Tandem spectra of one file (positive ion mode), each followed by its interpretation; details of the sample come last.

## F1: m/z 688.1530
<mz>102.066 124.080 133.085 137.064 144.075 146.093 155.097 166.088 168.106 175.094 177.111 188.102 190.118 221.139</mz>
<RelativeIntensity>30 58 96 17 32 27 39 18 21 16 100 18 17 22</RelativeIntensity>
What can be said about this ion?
Fragments with one fitting formula: 144.075 C5H10N3O2+. No formula scored well. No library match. Elutes at 359 s.

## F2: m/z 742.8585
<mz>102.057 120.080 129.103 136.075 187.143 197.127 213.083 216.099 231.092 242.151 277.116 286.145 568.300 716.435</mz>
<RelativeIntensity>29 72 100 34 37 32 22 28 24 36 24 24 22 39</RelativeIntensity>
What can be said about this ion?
Fragments with one fitting formula: 129.103 C6H13N2O+, 120.080 C8H10N+. No formula scored well. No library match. Elutes at 402 s.

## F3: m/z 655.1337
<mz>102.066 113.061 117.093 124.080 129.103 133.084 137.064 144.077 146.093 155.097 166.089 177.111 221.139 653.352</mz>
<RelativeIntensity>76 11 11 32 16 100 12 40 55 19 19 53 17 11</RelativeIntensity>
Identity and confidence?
Fragments with one fitting formula: 129.103 C6H13N2O+, 113.061 C6H9O2+. No formula scored well. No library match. Elutes at 356 s.

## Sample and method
Species: Homo sapiens
Instrument: maXis
Sample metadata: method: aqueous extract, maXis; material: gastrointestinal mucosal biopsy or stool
Data set: Human dataset
